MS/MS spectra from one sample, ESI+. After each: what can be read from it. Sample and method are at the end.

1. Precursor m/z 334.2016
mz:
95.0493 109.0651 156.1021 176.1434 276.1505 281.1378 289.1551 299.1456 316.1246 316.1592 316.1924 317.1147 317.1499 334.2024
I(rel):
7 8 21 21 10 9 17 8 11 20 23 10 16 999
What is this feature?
C19H28NO4+; most likely C19H27NO4 as [M+H]+. No structure assigned. Observed at 3.3 min.

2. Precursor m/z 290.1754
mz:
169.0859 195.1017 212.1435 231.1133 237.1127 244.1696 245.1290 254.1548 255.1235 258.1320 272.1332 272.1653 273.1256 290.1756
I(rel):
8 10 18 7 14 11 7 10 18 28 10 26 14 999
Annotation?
Ion formula C17H24NO3+; adduct and structure open. Estimated probability 1.00. Observed at 3.1 min.
Peak formulas, by exact mass: m/z 169.0859 C9H13O3+; m/z 195.1017 C11H15O3+; m/z 212.1435 C15H18N+; m/z 244.1696 C16H22NO+; m/z 254.1548 C17H20NO+; m/z 272.1653 C17H22NO2+; m/z 290.1756 C17H24NO3+ precursor

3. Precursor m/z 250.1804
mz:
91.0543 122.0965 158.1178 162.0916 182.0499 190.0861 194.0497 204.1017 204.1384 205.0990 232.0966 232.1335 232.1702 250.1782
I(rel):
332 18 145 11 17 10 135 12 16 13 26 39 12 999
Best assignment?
Small ions: 158.1178 C8H16NO2+, 122.0965 C8H12N+, 91.0543 C7H7+. Observed at 3.3 min.

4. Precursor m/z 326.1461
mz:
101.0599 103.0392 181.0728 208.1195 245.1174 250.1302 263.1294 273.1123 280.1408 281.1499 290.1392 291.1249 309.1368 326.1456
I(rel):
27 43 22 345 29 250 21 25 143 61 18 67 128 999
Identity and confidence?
Ion formula probably C12H24NO9+. This scan alone may not settle the call. Observed at 3.5 min.

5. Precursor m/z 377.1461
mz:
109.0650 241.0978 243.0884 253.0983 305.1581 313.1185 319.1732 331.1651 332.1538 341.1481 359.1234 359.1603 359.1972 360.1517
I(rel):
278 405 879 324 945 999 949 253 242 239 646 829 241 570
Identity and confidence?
Ion formula probably C17H21N4O6+. Observed at 3.7 min.

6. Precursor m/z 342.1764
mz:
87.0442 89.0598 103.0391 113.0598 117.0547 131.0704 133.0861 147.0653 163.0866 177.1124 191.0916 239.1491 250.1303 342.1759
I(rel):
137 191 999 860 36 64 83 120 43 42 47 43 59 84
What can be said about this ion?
Ion formula probably C13H28NO9+. This scan alone may not settle the call. Estimated probability 0.79. Observed at 3.6 min.
Peak formulas, by exact mass: m/z 87.0442 C4H7O2+; m/z 89.0598 C4H9O2+; m/z 103.0391 C4H7O3+; m/z 113.0598 C6H9O2+; m/z 131.0704 C6H11O3+; m/z 133.0861 C6H13O3+; m/z 147.0653 C6H11O4+; m/z 177.1124 C8H17O4+; m/z 191.0916 C8H15O5+; m/z 239.1491 C10H23O6+; m/z 342.1759 C13H28NO9+ precursor

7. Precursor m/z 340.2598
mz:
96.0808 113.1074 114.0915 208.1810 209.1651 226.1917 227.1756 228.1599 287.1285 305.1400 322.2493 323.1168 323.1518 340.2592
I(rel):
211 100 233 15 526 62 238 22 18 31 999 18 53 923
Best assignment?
Tentatively O=C1CCCCCNC(=O)CCCCCNC(=O)CCCCCN1 (C18H33N3O3, [M+H]+). Likely class: Lactams. Estimated probability 0.69. Observed at 3.6 min.
Possible structures (probability): O=C1CCCCCNC(=O)CCCCCNC(=O)CCCCCN1 as [M+H]+ (0.69); 6-[6-(6-aminohexanoylamino)hexanoylamino]hexanoic acid, NCCCCCC(=O)NCCCCCC(=O)NCCCCCC(=O)O as [M+H-H2O]+ (0.03); other (0.28)
Peak formulas, by exact mass: m/z 96.0808 C6H10N+; m/z 113.1074 C6H13N2+; m/z 114.0915 C6H12NO+; m/z 209.1651 C12H21N2O+; m/z 226.1917 C12H24N3O+; m/z 227.1756 C12H23N2O2+; m/z 322.2493 C18H32N3O2+; m/z 340.2592 C18H34N3O3+ precursor

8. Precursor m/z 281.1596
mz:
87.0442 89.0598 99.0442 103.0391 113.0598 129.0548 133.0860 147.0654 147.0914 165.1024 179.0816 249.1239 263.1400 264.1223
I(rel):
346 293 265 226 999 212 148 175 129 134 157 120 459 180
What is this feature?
Small ions: 165.1024 C9H13N2O+, 147.0914 C9H11N2+, 147.0654 C6H11O4+, 133.0860 C6H13O3+, 103.0391 C4H7O3+, 89.0598 C4H9O2+, 87.0442 C4H7O2+. Observed at 3.3 min.

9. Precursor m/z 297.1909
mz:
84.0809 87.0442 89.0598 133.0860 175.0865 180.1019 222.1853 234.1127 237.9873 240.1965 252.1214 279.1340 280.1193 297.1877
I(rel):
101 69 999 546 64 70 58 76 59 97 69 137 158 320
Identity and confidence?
Small ions: 133.0860 C6H13O3+, 89.0598 C4H9O2+, 87.0442 C4H7O2+, 84.0809 C5H10N+. Observed at 3.3 min.

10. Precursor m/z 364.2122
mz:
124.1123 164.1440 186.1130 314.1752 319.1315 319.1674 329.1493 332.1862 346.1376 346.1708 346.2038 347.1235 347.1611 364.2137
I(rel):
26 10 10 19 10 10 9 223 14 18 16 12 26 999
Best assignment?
C20H30NO5+; most likely C20H29NO5 as [M+H]+. No structure assigned. Estimated probability 0.80. Observed at 3.1 min.
Peak formulas, by exact mass: m/z 124.1123 C8H14N+; m/z 164.1440 C11H18N+; m/z 186.1130 C9H16NO3+; m/z 314.1752 C19H24NO3+; m/z 332.1862 C19H26NO4+; m/z 364.2137 C20H30NO5+ precursor

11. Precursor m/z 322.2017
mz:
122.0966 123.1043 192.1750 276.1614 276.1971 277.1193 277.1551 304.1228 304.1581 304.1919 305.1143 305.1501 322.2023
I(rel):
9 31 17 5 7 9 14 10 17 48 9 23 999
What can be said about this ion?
Ion formula probably C18H28NO4+. Estimated probability 0.80. Observed at 2.9 min.
Peak formulas, by exact mass: m/z 122.0966 C8H12N+; m/z 192.1750 C13H22N+; m/z 276.1971 C17H26NO2+; m/z 304.1919 C18H26NO3+; m/z 322.2023 C18H28NO4+ precursor

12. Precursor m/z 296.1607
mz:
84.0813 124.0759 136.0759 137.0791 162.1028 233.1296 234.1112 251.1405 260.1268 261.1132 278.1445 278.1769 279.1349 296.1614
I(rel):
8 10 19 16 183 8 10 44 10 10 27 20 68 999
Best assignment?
Ion formula probably C14H22N3O4+. Another ion of the same compound would help confirm this. Estimated probability 0.74. Observed at 3.1 min.
Peak formulas, by exact mass: m/z 84.0813 C5H10N+; m/z 124.0759 C7H10NO+; m/z 136.0759 C8H10NO+; m/z 162.1028 C9H12N3+; m/z 233.1296 C13H17N2O2+; m/z 279.1349 C14H19N2O4+; m/z 296.1614 C14H22N3O4+ precursor

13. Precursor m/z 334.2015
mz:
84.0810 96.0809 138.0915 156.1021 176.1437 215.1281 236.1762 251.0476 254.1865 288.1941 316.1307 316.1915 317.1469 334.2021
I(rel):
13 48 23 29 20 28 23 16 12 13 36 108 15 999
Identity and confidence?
C19H28NO4+; most likely C19H27NO4 as [M+H]+. No structure assigned. Estimated probability 0.77. Observed at 3.7 min.
Peak formulas, by exact mass: m/z 84.0810 C5H10N+; m/z 96.0809 C6H10N+; m/z 138.0915 C8H12NO+; m/z 156.1021 C8H14NO2+; m/z 176.1437 C12H18N+; m/z 215.1281 C11H19O4+; m/z 316.1915 C19H26NO3+; m/z 334.2021 C19H28NO4+ precursor

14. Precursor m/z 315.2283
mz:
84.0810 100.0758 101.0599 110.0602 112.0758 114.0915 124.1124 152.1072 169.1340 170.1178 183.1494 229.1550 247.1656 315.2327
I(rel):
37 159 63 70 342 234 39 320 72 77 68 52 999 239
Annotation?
Ion formula probably C16H31N2O4+. This spectrum alone may not be enough to confirm it. Estimated probability 0.65. Observed at 3.4 min.
Peak formulas, by exact mass: m/z 100.0758 C5H10NO+; m/z 101.0599 C5H9O2+; m/z 110.0602 C6H8NO+; m/z 112.0758 C6H10NO+; m/z 114.0915 C6H12NO+; m/z 152.1072 C9H14NO+; m/z 169.1340 C9H17N2O+; m/z 170.1178 C9H16NO2+; m/z 183.1494 C10H19N2O+; m/z 229.1550 C11H21N2O3+; m/z 247.1656 C11H23N2O4+

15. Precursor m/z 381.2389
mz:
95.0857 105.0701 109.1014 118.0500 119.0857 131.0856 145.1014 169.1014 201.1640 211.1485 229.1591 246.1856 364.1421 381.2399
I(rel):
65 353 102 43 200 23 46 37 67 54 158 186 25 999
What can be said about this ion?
Candidate ion formulas, none certain: C20H33N2O5+, score 0.57. If right, neutral C20H32N2O5, [M+H]+. Under C20H33N2O5+: fragments: 246.1856 C16H24NO+, 229.1591 C16H21O+, 201.1640 C15H21+, 169.1014 C13H13+, 145.1014 C11H13+, 131.0856 C10H11+, 119.0857 C9H11+, 118.0500 C4H8NO3+, 109.1014 C8H13+, 105.0701 C8H9+, 95.0857 C7H11+. Observed at 3.5 min.

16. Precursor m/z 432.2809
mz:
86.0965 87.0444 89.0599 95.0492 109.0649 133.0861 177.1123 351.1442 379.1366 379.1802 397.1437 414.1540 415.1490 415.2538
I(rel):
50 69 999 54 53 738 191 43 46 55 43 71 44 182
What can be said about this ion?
[M+NH4]+ of C18H38O10, probably Nonaethylene glycol, OCCOCCOCCOCCOCCOCCOCCOCCOCCO. Likely class: Organooxygen compounds. Estimated probability 0.84. Observed at 3.8 min.
Possible structures for C18H38O10 [M+NH4]+ (probability): Nonaethylene glycol, OCCOCCOCCOCCOCCOCCOCCOCCOCCO (0.84); other (0.16)
Peak formulas, by exact mass: m/z 87.0444 C4H7O2+; m/z 89.0599 C4H9O2+ (piece *CCOCCO); m/z 95.0492 C6H7O+; m/z 109.0649 C7H9O+; m/z 133.0861 C6H13O3+ (piece *CCOCCOCCO); m/z 177.1123 C8H17O4+ (piece *CCOCCOCCOCCO); m/z 415.2538 C18H39O10+

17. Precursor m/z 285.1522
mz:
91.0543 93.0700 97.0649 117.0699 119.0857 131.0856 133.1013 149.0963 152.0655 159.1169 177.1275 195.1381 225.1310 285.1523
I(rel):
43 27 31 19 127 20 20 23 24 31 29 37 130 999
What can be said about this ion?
Ion formula probably C15H25O3S+. Estimated probability 0.85. Observed at 3.7 min.
Peak formulas, by exact mass: m/z 91.0543 C7H7+; m/z 93.0700 C7H9+; m/z 97.0649 C6H9O+; m/z 117.0699 C9H9+; m/z 119.0857 C9H11+; m/z 131.0856 C10H11+; m/z 133.1013 C10H13+; m/z 149.0963 C10H13O+; m/z 152.0655 C9H12S+•; m/z 159.1169 C12H15+; m/z 177.1275 C12H17O+; m/z 195.1381 C12H19O2+; m/z 225.1310 C13H21OS+; m/z 285.1523 C15H25O3S+ precursor

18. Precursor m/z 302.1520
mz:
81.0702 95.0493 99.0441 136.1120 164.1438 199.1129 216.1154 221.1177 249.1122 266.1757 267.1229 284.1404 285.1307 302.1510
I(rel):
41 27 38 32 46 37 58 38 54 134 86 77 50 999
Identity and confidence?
Losses from the precursor: H2O to 284.1404, HCl to 266.1757. Small ions: 164.1438 C11H18N+, 136.1120 C9H14N+, 99.0441 C5H7O2+, 95.0493 C6H7O+, 81.0702 C6H9+. Observed at 3.4 min.

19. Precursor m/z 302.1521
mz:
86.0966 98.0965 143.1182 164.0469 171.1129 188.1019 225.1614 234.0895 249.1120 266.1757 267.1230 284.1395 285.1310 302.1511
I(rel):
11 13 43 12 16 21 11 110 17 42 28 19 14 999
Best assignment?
Losses from the precursor: HCl to 266.1757, C5H8 to 234.0895. Small ions: 171.1129 C8H15N2O2+, 143.1182 C7H15N2O+, 98.0965 C6H12N+, 86.0966 C5H12N+. Observed at 3.0 min.

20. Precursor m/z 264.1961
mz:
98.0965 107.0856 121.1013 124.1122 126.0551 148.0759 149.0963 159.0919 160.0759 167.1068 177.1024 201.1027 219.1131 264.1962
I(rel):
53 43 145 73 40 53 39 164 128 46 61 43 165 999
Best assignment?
Ion formula probably C16H26NO2+. Observed at 3.8 min.

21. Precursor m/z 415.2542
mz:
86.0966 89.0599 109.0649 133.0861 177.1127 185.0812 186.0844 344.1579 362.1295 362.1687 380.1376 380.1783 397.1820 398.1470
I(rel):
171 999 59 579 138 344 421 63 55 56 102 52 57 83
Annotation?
Small ions: 133.0861 C6H13O3+, 109.0649 C7H9O+, 89.0599 C4H9O2+, 86.0966 C5H12N+. Observed at 3.7 min.

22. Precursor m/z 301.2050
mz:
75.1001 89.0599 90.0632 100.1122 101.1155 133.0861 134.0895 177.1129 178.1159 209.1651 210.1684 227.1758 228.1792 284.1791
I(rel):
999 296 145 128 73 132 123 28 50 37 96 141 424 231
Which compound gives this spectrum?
Losses from the precursor: NH3 to 284.1791. Small ions: 100.1122 C6H14N+, 89.0599 C4H9O2+. Observed at 2.9 min.

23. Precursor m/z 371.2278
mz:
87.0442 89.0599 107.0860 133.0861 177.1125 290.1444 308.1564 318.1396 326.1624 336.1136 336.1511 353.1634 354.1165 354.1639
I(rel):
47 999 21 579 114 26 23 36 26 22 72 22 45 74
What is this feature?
Tentatively Octaethylene glycol, OCCOCCOCCOCCOCCOCCOCCOCCO (C16H34O9, [M+H]+). Estimated probability 0.62. Observed at 3.4 min.
Possible structures for C16H34O9 [M+H]+ (probability): Octaethylene glycol, OCCOCCOCCOCCOCCOCCOCCOCCO (0.62); other (0.38)
Peak formulas, by exact mass: m/z 87.0442 C4H7O2+; m/z 89.0599 C4H9O2+; m/z 133.0861 C6H13O3+; m/z 177.1125 C8H17O4+

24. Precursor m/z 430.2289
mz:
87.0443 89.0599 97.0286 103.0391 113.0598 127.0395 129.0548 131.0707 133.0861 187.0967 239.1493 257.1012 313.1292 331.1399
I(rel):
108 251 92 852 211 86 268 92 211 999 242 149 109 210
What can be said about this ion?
Candidate ion formulas, none certain: C17H36NO11+, score 0.71. Under C17H36NO11+: fragment formulas: 331.1399 C15H23O8+, 313.1292 C15H21O7+, 239.1493 C10H23O6+, 187.0967 C9H15O4+, 133.0861 C6H13O3+, 131.0707 C6H11O3+, 129.0548 C6H9O3+, 127.0395 C6H7O3+, 113.0598 C6H9O2+, 103.0391 C4H7O3+, 97.0286 C5H5O2+, 89.0599 C4H9O2+, 87.0443 C4H7O2+. Observed at 3.5 min.

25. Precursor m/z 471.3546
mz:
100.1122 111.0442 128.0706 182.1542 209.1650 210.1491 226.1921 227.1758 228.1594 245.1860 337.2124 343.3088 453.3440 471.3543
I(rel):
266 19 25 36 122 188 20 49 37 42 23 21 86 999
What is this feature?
[M+H]+ of C24H46N4O5; a weak lead is NCCCCCCNC(=O)CCCCC(=O)NCCCCCCNC(=O)CCCCC(=O)O or something close to it. Estimated probability 0.52. Observed at 3.7 min.
Possible structures for C24H46N4O5 [M+H]+ (probability): NCCCCCCNC(=O)CCCCC(=O)NCCCCCCNC(=O)CCCCC(=O)O (0.40); other (0.60)
Peak formulas, by exact mass: m/z 100.1122 C6H14N+; m/z 111.0442 C6H7O2+; m/z 128.0706 C6H10NO2+; m/z 182.1542 C11H20NO+; m/z 209.1650 C12H21N2O+; m/z 210.1491 C12H20NO2+; m/z 226.1921 C12H24N3O+; m/z 227.1758 C12H23N2O2+; m/z 228.1594 C12H22NO3+; m/z 245.1860 C12H25N2O3+; m/z 453.3440 C24H45N4O4+; m/z 471.3543 C24H47N4O5+ precursor

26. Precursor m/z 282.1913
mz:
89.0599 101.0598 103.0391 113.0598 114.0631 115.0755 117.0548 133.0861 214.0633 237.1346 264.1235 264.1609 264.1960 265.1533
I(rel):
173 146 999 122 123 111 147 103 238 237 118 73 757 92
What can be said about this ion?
C12H28NO6+; most likely C12H24O6 as [M+NH4]+. No structure assigned. Estimated probability 0.78. Observed at 3.4 min.
Peak formulas, by exact mass: m/z 89.0599 C4H9O2+; m/z 101.0598 C5H9O2+; m/z 103.0391 C4H7O3+; m/z 113.0598 C6H9O2+; m/z 115.0755 C6H11O2+; m/z 117.0548 C5H9O3+; m/z 133.0861 C6H13O3+

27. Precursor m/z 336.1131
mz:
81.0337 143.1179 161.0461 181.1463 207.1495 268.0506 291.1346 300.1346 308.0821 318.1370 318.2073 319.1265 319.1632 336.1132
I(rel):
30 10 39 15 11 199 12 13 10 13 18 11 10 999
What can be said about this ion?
Losses from the precursor: C5H8 to 268.0506. Small ions: 143.1179 C7H15N2O+, 81.0337 C5H5O+. Candidate ion formulas, none certain: C14H18N5O3S+, score 0.12. Observed at 3.6 min.

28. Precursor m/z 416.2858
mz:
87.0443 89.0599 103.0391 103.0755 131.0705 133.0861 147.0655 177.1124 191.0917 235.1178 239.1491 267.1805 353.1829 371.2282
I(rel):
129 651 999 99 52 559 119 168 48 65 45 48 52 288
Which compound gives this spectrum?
C18H42NO9+; most likely C18H38O9 as [M+NH4]+. No structure assigned. Likely class: Organooxygen compounds. Estimated probability 0.76. Observed at 3.5 min.
Peak formulas, by exact mass: m/z 87.0443 C4H7O2+; m/z 89.0599 C4H9O2+; m/z 103.0391 C4H7O3+; m/z 103.0755 C5H11O2+; m/z 131.0705 C6H11O3+; m/z 133.0861 C6H13O3+; m/z 147.0655 C6H11O4+; m/z 177.1124 C8H17O4+; m/z 191.0917 C8H15O5+; m/z 239.1491 C10H23O6+; m/z 267.1805 C12H27O6+; m/z 371.2282 C16H35O9+

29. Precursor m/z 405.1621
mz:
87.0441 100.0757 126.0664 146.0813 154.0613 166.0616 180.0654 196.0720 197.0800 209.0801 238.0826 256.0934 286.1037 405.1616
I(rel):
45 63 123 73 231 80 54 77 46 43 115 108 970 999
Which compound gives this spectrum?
Candidate ion formulas, none certain: C15H25N4O9+, score 0.55. If right, neutral C15H24N4O9, [M+H]+. Under C15H25N4O9+: fragment formulas: 286.1037 C11H16N3O6+, 256.0934 C10H14N3O5+, 238.0826 C10H12N3O4+, 196.0720 C8H10N3O3+, 180.0654 C9H10NO3+, 166.0616 C7H8N3O2+, 154.0613 C6H8N3O2+, 146.0813 C6H12NO3+, 126.0664 C5H8N3O+, 100.0757 C5H10NO+, 87.0441 C4H7O2+. Observed at 2.9 min.

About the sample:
Source given for the study: Ocean Environmental Samples
Acquired on: Q Exactive
Study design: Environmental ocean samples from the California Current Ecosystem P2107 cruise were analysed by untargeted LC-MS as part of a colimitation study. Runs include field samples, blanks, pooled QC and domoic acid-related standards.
Method: Q Exactive
Dataset: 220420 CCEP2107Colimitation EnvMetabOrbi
